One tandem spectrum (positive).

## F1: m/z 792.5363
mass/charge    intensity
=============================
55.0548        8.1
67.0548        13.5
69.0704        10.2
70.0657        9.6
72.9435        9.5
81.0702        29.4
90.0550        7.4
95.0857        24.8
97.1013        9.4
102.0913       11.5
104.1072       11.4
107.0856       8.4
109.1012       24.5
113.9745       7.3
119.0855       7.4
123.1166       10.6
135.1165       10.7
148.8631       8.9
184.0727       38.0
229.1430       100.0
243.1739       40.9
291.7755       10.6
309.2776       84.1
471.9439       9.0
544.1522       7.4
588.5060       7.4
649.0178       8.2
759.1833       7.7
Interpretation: By mass alone: 135.1165 C10H15+, 123.1166 C9H15+, 119.0855 C9H11+, 109.1012 C8H13+, 107.0856 C8H11+, 104.1072 C5H14NO+, 102.0913 C5H12NO+, 97.1013 C7H13+, 95.0857 C7H11+, 90.0550 C3H8NO2+, 81.0702 C6H9+. No formula scored well. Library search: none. Observed at 62.9 min.

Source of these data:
Sample origin: Aspergillus wentii
MS platform: Q Exactive
Project: FAC-MS A terreus
